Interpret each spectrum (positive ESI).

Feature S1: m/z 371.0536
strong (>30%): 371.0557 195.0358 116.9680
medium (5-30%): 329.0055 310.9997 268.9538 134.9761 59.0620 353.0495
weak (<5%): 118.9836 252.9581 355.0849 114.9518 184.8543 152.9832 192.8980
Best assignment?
Reads as metal adduct ion. Confidence 0.78. Eluted at 3.6 min.

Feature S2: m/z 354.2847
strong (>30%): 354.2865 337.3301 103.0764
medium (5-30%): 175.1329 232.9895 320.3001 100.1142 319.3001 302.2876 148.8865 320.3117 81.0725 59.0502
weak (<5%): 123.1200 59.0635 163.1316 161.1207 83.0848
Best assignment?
Best ion formula, uncertain: C17H40NO6+. A better scan would help confirm this. Eluted at 4.3 min.

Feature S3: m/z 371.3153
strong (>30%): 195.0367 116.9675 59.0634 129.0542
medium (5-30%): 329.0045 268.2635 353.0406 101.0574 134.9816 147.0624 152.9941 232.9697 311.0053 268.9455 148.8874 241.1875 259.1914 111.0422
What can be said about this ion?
Best ion formula, uncertain: C22H43O4+. A better scan would help confirm this. Eluted at 4.3 min.

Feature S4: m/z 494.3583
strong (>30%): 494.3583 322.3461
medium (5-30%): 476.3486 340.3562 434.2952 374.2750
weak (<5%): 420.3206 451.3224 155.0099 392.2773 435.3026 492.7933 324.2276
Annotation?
Mass differences fit H2O to 476.3486. Main product ions: 476.3486 C25H51NO5P+, 340.3562 C22H46NO+, 322.3461 C22H44N+, 155.0099 C3H8O5P+. Likely the lipid LPE O-20:1 (C25H52NO6P, [M+H]+). Confidence 0.89. Eluted at 3.9 min.

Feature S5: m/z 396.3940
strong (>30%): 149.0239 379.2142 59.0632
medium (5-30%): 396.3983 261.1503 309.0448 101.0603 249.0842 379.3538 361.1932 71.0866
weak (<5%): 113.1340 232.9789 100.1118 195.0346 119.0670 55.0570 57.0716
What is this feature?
Small ions: 101.0603 C5H9O2+, 71.0866 C5H11+. Eluted at 4.3 min.

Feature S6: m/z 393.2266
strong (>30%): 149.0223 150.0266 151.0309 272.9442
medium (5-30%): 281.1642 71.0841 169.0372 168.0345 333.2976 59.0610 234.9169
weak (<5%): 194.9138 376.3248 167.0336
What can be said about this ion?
Best ion formula, uncertain: C22H33O6+. This spectrum alone may not be enough to confirm it. Eluted at 4.3 min.

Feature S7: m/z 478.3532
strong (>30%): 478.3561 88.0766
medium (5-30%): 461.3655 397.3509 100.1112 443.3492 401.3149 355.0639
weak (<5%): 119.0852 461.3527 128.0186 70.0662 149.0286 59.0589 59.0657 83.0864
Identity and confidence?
Best ion formula, uncertain: C28H48NO5+. A better scan would help confirm this. Confidence 0.65. Eluted at 4.2 min.

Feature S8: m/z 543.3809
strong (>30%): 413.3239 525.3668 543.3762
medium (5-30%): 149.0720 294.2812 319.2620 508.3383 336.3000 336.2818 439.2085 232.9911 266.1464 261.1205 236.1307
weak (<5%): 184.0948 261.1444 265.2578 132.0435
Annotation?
Likely formula C29H54N2O5S ([M+H]+, ion C29H55N2O5S+). Class: Fatty Acyls. A better scan would help confirm this. Confidence 0.86. Eluted at 3.4 min.
Candidates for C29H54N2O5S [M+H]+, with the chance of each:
  0.14 CCCCCCCCC=CCCCCCCCC(=O)SCCNC(=O)CCNC(=O)C(O)C(C)(C)CO (in silico)
  0.86 other

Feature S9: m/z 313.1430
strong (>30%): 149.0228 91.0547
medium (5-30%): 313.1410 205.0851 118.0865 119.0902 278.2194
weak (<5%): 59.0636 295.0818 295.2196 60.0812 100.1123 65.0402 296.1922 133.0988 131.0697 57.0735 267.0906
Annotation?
Best ion formula, uncertain: C19H21O4+. This spectrum alone may not be enough to confirm it. Confidence 0.65. Eluted at 4.0 min.
Candidates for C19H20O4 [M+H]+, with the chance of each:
  0.48 Benzyl butyl phthalate, CCCCOC(=O)c1ccccc1C(=O)OCc1ccccc1
  0.52 other

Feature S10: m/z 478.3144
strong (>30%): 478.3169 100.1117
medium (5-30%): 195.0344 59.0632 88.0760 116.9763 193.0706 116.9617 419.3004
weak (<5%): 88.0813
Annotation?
Small ions: 100.1117 C6H14N+, 88.0760 C4H10NO+. Eluted at 3.6 min.

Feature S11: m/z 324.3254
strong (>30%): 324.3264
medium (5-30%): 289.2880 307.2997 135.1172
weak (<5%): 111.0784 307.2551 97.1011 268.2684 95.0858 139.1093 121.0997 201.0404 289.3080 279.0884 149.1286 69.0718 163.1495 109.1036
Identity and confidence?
Mass differences fit NH3 to 307.2997. Assigned ions: 307.2997 C21H39O+, 289.2880 C21H37+. Likely the lipid FA 21:1 amide (C21H41NO, [M+H]+). Confidence 0.76. Eluted at 4.2 min.

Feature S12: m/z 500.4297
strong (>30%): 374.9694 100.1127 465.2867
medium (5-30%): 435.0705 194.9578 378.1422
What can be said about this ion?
Best ion formula, uncertain: C29H58NO5+. A better scan would help confirm this. Eluted at 4.3 min.

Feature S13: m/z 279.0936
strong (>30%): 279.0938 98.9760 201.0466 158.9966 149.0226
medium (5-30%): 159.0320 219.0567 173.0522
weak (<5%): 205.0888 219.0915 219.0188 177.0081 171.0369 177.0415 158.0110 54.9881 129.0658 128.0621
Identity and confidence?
Mass differences fit C6H6 to 201.0466. Ion formula C18H16OP+; adduct and structure open. Some main peaks are unassigned, so the spectrum may be mixed. Eluted at 4.3 min.

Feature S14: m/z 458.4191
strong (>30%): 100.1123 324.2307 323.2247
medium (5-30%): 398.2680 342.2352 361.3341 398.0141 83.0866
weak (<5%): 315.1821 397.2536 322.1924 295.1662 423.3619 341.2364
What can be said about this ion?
Small ions: 100.1123 C6H14N+, 83.0866 C6H11+. Eluted at 3.6 min.

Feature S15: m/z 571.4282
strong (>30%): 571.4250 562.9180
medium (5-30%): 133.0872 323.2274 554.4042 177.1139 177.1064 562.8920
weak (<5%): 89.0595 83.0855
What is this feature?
Mass differences fit NH3 to 554.4042. Small ions: 133.0872 C6H13O3+, 89.0595 C4H9O2+. Eluted at 3.7 min.

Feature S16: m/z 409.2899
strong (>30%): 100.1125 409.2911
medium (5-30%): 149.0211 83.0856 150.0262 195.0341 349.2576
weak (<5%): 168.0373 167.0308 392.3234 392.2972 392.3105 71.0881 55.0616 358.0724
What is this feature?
Small ions: 100.1125 C6H14N+, 83.0856 C6H11+. Eluted at 3.6 min.

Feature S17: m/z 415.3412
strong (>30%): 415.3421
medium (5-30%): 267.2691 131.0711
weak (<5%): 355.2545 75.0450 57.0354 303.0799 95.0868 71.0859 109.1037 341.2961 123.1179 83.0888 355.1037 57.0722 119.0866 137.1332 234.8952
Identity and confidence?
Likely formula C24H46O5 ([M+H]+, ion C24H47O5+). A better scan would help confirm this. Confidence 0.74. Eluted at 3.4 min.

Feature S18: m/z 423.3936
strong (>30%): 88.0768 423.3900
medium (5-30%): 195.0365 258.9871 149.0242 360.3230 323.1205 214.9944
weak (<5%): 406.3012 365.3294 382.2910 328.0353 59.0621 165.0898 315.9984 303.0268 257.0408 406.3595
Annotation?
Small ions: 88.0768 C4H10NO+. Candidate ion formulas, none certain: C26H51N2O2+ (29% of fragment height). Eluted at 4.0 min.

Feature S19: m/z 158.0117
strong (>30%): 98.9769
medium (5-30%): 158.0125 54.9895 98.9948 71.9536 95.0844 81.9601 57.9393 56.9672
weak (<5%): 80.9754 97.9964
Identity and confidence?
Reads as inorganic or metal-containing ion. Confidence 0.80. Eluted at 4.2 min.

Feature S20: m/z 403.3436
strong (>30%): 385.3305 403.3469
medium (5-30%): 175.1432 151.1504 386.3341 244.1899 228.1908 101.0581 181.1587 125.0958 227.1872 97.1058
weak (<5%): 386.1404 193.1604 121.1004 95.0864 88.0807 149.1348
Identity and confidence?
Candidate ion formulas, none certain: C23H47O5+ (35% of fragment height). The first would be C23H46O5 as [M+H]+. Under C23H47O5+: fragments: 385.3305 C23H45O4+, 181.1587 C12H21O+, 125.0958 C8H13O+, 95.0864 C7H11+. Eluted at 3.5 min.

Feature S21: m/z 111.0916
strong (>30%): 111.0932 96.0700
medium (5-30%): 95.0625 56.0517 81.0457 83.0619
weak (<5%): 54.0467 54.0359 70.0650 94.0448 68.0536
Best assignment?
Mass differences fit C2H4 to 83.0619. Main product ions: 81.0457 C4H5N2+, 70.0650 C4H8N+. Ion formula C6H11N2+; adduct and structure open. Eluted at 4.2 min.

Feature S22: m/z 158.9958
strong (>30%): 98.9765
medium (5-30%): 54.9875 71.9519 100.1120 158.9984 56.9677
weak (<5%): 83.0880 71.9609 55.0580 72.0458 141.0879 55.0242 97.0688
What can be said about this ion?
Reads as inorganic or metal-containing ion. Confidence 0.80. Eluted at 4.2 min.

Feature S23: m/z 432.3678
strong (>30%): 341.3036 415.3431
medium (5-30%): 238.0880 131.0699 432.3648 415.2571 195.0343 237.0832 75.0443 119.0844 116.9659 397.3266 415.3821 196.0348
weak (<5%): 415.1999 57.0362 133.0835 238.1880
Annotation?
Mass differences fit NH3 to 415.3431. Best ion formula, uncertain: C24H50NO5+. A better scan would help confirm this. Eluted at 4.3 min.

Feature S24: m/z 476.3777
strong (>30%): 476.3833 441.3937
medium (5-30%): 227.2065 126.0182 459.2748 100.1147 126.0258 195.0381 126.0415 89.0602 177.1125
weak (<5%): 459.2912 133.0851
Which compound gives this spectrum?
Small ions: 126.0182 C5H4NO3+, 89.0602 C4H9O2+. Eluted at 4.3 min.

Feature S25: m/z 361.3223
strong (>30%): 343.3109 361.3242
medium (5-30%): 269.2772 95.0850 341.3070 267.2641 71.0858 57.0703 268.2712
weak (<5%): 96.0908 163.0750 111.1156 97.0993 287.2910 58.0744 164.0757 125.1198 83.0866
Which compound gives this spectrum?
Best ion formula, uncertain: C21H43O4+. The selected precursor is its M+2 isotope peak. Eluted at 3.7 min.

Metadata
Organism: Mus musculus
Run details: material: sciatic nerve; method: QTOF positive mode; time: 36 weeks of age; treatment: high-fat diet (54% kcal lard); genotype: db/+ heterozygote; strain: BL6 (C57BL/6J)
Study: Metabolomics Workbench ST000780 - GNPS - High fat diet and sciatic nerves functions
